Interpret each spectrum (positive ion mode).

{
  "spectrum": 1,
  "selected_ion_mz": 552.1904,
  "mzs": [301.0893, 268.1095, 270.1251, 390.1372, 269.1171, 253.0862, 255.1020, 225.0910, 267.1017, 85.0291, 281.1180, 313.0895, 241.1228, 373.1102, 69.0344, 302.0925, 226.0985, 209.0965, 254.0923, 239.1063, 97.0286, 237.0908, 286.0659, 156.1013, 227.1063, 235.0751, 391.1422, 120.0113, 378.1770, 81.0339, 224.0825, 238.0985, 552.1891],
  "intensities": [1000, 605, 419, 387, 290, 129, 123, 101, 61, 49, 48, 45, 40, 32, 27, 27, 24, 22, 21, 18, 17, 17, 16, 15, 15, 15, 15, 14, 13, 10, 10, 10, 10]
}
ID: Losses from the precursor: C6H10O5 to 390.1372. Tentative formulas, best first: C20H35NNaO15+ (score 0.62, explains 98%). The first would be C20H35NO15 as [M+Na]+. Under C20H35NNaO15+: fragments: 390.1372 C14H25NNaO10+, 313.0895 C12H18NaO8+, 301.0893 C11H18NaO8+, 281.1180 C18H17O3+, 269.1171 C17H17O3+, 267.1017 C17H15O3+, 255.1020 C16H15O3+, 253.0862 C16H13O3+, 241.1228 C16H17O2+, 225.0910 C15H13O2+, 85.0291 C4H5O2+. CE 27.5.

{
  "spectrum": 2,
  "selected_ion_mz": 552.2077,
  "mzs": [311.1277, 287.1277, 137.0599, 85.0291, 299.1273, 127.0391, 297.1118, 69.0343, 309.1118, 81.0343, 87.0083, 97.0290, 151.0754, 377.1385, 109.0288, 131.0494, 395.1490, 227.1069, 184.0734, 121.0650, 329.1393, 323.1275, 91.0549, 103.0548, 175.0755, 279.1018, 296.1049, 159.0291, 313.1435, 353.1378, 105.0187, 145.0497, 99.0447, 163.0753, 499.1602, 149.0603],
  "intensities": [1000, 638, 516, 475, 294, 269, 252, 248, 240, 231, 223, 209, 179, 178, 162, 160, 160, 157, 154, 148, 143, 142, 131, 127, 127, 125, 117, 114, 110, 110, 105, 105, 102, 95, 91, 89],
  "assignment": ["C19H19O4+", "C17H19O4+", "C8H9O2+", "C4H5O2+", "C18H19O4+", "C6H7O3+", "C18H17O4+", "C4H5O+", "C19H17O4+", "C5H5O+", "C3H3O3+", "C5H5O2+", "C9H11O2+", "C23H21O5+ (C3H13NO7 lost)", "C6H5O2+", "C9H7O+", "C23H23O6+ (C3H11NO6 lost)", "C15H15O2+", "C9H12O4+•", "C8H9O+", "C19H21O5+", "C20H19O4+", "C7H7+", "C8H7+", "C11H11O2+", "C18H15O3+", "C18H16O4+•", "C6H7O5+", "C19H21O4+", "C21H21O5+ (C5H13NO7 lost)", "C3H5O4+", "C6H9O4+", "C5H7O2+", "C10H11O2+", "C26H27O10+ (2 H2O + NH3 lost)", "C9H9O2+"]
}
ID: Likely formula C26H30O12 ([M+NH4]+, ion C26H34NO12+). Confidence 0.79. CE 27.5.

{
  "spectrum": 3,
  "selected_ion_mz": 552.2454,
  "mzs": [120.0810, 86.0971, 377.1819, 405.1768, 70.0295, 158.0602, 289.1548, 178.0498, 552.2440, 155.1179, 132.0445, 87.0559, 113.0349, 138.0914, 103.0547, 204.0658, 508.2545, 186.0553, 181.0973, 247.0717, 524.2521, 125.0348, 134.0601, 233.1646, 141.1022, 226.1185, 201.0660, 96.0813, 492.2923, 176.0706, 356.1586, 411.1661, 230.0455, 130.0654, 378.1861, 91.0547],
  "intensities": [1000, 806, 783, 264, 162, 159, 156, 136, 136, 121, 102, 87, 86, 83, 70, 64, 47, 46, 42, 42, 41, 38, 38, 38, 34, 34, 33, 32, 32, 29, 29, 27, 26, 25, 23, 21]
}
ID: Low-mass fragments fit 155.1179 C8H15N2O+, 138.0914 C8H12NO+, 120.0810 C8H10N+, 113.0349 C4H5N2O2+, 103.0547 C8H7+, 87.0559 C3H7N2O+, 86.0971 C5H12N+. Possible markers: 120.0810 (phenylalanine immonium), 86.0971 (leucine or isoleucine immonium). Tentative formulas, best first: C28H34N5O7+ (score 0.11, explains 95%). CE 27.5.

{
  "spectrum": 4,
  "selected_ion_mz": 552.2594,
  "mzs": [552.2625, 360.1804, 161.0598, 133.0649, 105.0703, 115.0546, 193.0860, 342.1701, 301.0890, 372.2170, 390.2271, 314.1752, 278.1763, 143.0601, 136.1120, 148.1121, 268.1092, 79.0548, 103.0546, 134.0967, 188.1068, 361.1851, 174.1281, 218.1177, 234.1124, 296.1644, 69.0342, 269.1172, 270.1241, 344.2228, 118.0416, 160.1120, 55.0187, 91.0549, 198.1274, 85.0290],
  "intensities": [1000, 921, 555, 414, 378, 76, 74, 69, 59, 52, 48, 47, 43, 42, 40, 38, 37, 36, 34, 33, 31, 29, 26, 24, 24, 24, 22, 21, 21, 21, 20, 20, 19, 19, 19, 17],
  "assignment": ["C31H38NO8+ (precursor)", "C20H26NO5+ (C11H12O3 lost)", "C10H9O2+", "C9H9O+", "C8H9+", "C9H7+", "C11H13O3+", "C20H24NO4+", "", "C22H30NO4+ (C9H8O4 lost)", "C22H32NO5+ (C9H6O3 lost)", "C19H24NO3+", "", "", "C9H14N+", "C10H14N+", "", "", "", "", "", "", "", "", "", "", "", "", "", "", "", "", "", "", "", ""]
}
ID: Tentative composition C31H38NO8+. Confidence 0.60. CE 27.5.

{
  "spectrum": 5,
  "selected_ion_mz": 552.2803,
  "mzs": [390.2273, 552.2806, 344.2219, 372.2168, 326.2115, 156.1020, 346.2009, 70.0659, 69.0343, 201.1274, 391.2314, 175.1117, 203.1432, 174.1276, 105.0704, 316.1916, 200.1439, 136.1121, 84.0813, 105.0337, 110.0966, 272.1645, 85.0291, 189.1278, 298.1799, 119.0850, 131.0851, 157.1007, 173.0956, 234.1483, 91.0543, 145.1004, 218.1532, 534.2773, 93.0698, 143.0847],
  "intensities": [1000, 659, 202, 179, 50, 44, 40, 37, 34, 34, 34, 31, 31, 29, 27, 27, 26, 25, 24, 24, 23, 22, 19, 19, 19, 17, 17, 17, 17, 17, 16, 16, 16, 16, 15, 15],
  "assignment": ["C22H32NO5+ (C6H10O5 lost)", "C28H42NO10+ (precursor)", "C21H30NO3+", "C22H30NO4+ (C6H12O6 lost)", "C21H28NO2+", "C8H14NO2+", "C20H28NO4+", "", "", "", "", "", "", "", "", "", "", "", "", "", "", "", "", "", "", "", "", "", "", "", "", "", "", "", "", ""]
}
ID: Likely formula C28H41NO10 ([M+H]+, ion C28H42NO10+). Confidence 0.84. CE 27.5.

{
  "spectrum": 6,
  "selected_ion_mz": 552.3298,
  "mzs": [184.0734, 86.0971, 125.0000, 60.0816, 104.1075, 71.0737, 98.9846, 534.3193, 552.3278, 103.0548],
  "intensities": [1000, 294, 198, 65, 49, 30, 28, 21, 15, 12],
  "assignment": ["C5H15NO4P+", "C5H12N+", "C2H6O4P+", "C3H10N+", "C5H14NO+", "", "", "", "C26H51NO9P+ (precursor)", ""]
}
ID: A weak lead: PC 18:1;O, C26H50NO9P, [M+H]+. Confidence 0.74. CE 27.5.

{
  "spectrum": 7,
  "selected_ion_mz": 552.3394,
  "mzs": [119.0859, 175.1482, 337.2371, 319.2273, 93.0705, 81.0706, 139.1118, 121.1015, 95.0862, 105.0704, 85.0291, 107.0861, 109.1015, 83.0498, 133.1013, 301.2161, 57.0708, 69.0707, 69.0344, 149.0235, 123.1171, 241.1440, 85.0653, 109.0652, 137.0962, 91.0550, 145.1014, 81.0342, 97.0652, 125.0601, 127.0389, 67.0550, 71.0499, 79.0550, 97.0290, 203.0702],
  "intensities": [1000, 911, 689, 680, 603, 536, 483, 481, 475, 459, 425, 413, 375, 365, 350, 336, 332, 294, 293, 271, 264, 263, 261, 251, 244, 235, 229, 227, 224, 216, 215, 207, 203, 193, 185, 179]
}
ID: Low-mass fragments fit 145.1014 C11H13+, 139.1118 C9H15O+, 137.0962 C9H13O+, 133.1013 C10H13+, 127.0389 C6H7O3+, 125.0601 C7H9O2+, 123.1171 C9H15+, 121.1015 C9H13+, 119.0859 C9H11+, 109.1015 C8H13+, 109.0652 C7H9O+, 107.0861 C8H11+, 105.0704 C8H9+, 97.0652 C6H9O+, 97.0290 C5H5O2+, 95.0862 C7H11+, 85.0653 C5H9O+. CE 27.5.

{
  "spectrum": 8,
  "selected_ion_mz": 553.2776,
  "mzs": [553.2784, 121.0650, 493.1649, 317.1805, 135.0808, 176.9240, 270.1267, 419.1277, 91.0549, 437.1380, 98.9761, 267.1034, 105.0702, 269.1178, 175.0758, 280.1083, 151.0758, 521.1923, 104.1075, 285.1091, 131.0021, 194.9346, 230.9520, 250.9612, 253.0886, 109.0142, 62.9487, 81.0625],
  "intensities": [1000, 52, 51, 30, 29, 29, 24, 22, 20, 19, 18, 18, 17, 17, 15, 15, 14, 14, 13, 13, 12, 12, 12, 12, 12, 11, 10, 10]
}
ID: Tentative composition C30H42NaO8+. CE 27.5.

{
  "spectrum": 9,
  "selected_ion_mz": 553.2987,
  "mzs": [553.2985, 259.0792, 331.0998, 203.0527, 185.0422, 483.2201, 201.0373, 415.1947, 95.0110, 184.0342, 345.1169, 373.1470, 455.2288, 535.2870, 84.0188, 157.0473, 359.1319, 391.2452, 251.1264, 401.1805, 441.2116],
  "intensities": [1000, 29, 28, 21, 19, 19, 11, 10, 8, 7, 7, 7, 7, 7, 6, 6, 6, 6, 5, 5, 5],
  "assignment": ["C27H46NaO10+ (precursor)", "C9H16NaO7+", "C12H20NaO9+", "C6H12NaO6+", "C6H10NaO5+", "C22H36NaO10+ (C5H10 lost)", "C6H10NaO6+", "C18H32NaO9+ (C9H14O lost)", "C3H4NaO2+", "", "", "C15H26NaO9+ (C12H20O lost)", "C23H35O9+ (C4H11NaO lost)", "C27H44NaO9+ (H2O lost)", "", "C5H10NaO4+", "C14H24NaO9+ (C13H22O lost)", "C21H36NaO5+ (C6H10O5 lost)", "C12H20NaO4+", "C19H29O9+ (C8H17NaO lost)", "C22H33O9+ (C5H13NaO lost)"]
}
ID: A weak lead: MGMG 18:3;O, C27H46O10, [M+Na]+. Confidence 0.57. CE 27.5.

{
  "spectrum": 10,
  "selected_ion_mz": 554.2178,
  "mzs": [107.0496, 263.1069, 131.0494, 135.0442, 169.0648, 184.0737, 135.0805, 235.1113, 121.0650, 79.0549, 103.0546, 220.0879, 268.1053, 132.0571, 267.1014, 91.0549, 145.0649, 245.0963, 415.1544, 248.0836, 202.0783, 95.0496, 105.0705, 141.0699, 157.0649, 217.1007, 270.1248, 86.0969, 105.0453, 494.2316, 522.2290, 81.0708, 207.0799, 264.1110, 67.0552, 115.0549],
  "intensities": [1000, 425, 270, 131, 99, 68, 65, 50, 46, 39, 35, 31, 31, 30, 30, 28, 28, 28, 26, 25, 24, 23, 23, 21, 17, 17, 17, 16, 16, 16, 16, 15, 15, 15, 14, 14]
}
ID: Tentative formulas, best first: C33H32NO7+ (score 0.75, explains 93%). Under C33H32NO7+: peaks explained: 263.1069 C18H15O2+, 235.1113 C17H15O+, 169.0648 C12H9O+, 135.0805 C9H11O+, 135.0442 C8H7O2+, 131.0494 C9H7O+, 121.0650 C8H9O+, 107.0496 C7H7O+. CE 27.5.

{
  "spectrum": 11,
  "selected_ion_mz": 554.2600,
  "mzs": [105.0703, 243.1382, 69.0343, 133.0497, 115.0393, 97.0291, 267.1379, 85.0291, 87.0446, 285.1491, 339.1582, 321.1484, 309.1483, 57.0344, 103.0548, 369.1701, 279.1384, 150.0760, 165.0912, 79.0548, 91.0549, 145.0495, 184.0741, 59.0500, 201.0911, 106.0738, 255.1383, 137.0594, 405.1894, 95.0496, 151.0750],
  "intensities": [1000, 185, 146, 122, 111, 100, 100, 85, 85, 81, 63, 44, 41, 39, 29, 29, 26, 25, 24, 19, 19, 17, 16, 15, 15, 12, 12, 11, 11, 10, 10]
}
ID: Low-mass fragments fit 133.0497 C5H9O4+, 115.0393 C5H7O3+, 105.0703 C8H9+, 97.0291 C5H5O2+, 87.0446 C4H7O2+. CE 27.5.

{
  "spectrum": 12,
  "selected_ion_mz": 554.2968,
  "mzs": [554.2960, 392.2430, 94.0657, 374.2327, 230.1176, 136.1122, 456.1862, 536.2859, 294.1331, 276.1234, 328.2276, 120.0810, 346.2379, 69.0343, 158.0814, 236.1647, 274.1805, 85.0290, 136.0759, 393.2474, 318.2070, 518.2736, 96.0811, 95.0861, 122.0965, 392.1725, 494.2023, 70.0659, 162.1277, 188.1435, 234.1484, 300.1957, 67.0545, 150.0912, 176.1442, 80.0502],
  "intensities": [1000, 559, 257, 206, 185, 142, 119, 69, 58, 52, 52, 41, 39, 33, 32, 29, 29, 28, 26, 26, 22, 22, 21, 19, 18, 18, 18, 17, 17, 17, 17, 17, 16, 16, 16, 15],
  "assignment": ["C28H44NO10+ (precursor)", "C22H34NO5+ (C6H10O5 lost)", "C6H8N+", "C22H32NO4+ (C6H12O6 lost)", "C14H16NO2+", "C9H14N+", "C21H30NO10+ (C7H14 lost)", "C28H42NO9+ (H2O lost)", "C15H20NO5+", "C15H18NO4+", "C21H30NO2+", "C8H10N+", "C21H32NO3+", "C4H5O+", "C7H12NO3+", "C14H22NO2+", "C17H24NO2+", "C4H5O2+", "C8H10NO+", "", "", "", "", "", "", "", "", "", "", "", "", "", "", "", "", ""]
}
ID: Likely formula C28H43NO10 ([M+H]+, ion C28H44NO10+). Confidence 0.89. CE 27.5.
Candidates for C28H43NO10 [M+H]+, with the chance of each: CCC1C2CCCCN3C(C4CC(C)C(=O)O4)CC4(OC(=O)C(C)C4C1OC1OC(CO)C(O)C(O)C1O)C23 (in silico), p=0.07; CCC1C2CCCCN3C(C4CC(C)C(=O)O4)CC(OC4OC(CO)C(O)C(O)C4O)(C4C(C)C(=O)OC14)C23 (in silico), p=0.03; other, p=0.90

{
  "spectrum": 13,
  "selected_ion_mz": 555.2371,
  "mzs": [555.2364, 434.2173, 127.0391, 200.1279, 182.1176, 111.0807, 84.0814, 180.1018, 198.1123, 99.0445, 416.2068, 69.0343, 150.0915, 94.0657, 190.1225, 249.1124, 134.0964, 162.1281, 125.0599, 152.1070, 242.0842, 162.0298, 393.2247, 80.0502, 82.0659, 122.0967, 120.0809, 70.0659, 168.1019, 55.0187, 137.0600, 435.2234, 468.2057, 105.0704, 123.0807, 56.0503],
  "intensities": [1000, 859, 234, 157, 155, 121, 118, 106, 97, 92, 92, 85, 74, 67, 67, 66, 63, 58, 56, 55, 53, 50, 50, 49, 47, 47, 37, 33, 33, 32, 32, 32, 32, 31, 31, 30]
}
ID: Low-mass fragments fit 162.1281 C11H16N+, 152.1070 C9H14NO+, 150.0915 C9H12NO+, 134.0964 C9H12N+, 127.0391 C6H7O3+, 125.0599 C7H9O2+, 122.0967 C8H12N+, 111.0807 C7H11O+, 99.0445 C5H7O2+, 94.0657 C6H8N+, 84.0814 C5H10N+. Tentative formulas, best first: C26H39N2O9S+ (score 0.10, explains 96%). CE 27.5.

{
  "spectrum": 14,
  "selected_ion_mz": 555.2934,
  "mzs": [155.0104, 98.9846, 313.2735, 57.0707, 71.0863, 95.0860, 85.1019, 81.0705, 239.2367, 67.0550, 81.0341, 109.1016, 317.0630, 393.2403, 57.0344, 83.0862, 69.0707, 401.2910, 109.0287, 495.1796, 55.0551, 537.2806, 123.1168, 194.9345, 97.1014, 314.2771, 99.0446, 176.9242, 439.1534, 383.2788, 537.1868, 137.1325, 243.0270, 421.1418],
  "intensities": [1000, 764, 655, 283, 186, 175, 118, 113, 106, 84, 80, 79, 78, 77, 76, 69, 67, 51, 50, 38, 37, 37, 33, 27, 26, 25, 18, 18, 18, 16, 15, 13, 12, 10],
  "assignment": ["C3H8O5P+", "H4O4P+", "C19H37O3+", "C4H9+", "C5H11+", "C7H11+", "C6H13+", "C6H9+", "C16H31O+", "C5H7+", "C5H5O+", "C8H13+", "C9H18O10P+", "C19H38O6P+ (C6H10O5 lost)", "C3H5O+", "C6H11+", "C5H9+", "C22H41O6+ (C3H7O5P lost)", "C6H5O2+", "", "", "", "", "", "", "", "", "", "", "", "", "", "", ""]
}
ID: Likely the lipid LPI 16:0 (C25H49O12P, [M+H-H2O]+). Confidence 0.82. CE 27.5.

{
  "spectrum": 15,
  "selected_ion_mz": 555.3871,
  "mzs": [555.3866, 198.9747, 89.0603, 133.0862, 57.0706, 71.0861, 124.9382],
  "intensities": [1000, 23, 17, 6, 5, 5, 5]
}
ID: Low-mass fragments fit 133.0862 C6H13O3+, 89.0603 C4H9O2+, 71.0861 C5H11+. Possible markers: 133.0862 (polyethylene glycol unit), 89.0603 (polyethylene glycol unit). CE 27.5.

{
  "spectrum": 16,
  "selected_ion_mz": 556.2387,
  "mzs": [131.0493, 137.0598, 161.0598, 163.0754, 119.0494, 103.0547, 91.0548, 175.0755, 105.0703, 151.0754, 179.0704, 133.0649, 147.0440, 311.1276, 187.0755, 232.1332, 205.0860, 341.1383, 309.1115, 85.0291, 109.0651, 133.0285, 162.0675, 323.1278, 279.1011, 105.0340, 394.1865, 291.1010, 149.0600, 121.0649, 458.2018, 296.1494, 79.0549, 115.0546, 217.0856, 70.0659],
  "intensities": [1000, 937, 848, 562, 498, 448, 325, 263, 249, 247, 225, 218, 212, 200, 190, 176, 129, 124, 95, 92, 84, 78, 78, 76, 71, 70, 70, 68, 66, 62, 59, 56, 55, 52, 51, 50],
  "assignment": ["C9H7O+", "C8H9O2+", "C10H9O2+", "C10H11O2+", "C8H7O+", "C8H7+", "C7H7+", "C11H11O2+", "C8H9+", "C9H11O2+", "C10H11O3+", "C9H9O+", "C9H7O2+", "", "C12H11O2+", "C14H18NO2+", "C12H13O3+", "", "", "C4H5O2+", "C7H9O+", "C8H5O2+", "", "", "C18H15O3+", "C7H5O+", "C20H28NO7+ (C6H10O5 lost)", "C19H15O3+", "C9H9O2+", "C8H9O+", "C21H32NO10+ (C5H6O2 lost)", "C15H22NO5+", "C6H7+", "C9H7+", "C13H13O3+", ""]
}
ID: Tentatively COc1cc(C(OC2OC(CO)C(O)C(O)C2O)C(CO)Oc2ccc(C=CCO)cc2OC)ccc1O or a related isomer (C26H34O12, [M+NH4]+). Confidence 0.53. CE 27.5.
Candidates for C26H34O12 [M+NH4]+, with the chance of each: Citrusin A, COc1cc(C=CCO)ccc1OC(CO)C(O)c1ccc(OC2OC(CO)C(O)C(O)C2O)c(OC)c1, p=0.30; COc1ccc(C(OC2OC(CO)C(O)C(O)C2O)C(CO)Oc2ccc(C=CCO)cc2OC)cc1O, p=0.13; COc1cc(C(OC2OC(CO)C(O)C(O)C2O)C(CO)Oc2ccc(C=CCO)cc2OC)ccc1O, p=0.11; COc1cc(C(O)C(CO)Oc2ccc(C=CCOC3OC(CO)C(O)C(O)C3O)cc2OC)ccc1O, p=0.07; COc1cc(C(O)C(COC2OC(CO)C(O)C(O)C2O)Oc2ccc(C=CCO)cc2OC)ccc1O, p=0.07; other, p=0.32

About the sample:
Organism listed for the study: Stemona japonica
Mass spectrometer: Q Exactive
Data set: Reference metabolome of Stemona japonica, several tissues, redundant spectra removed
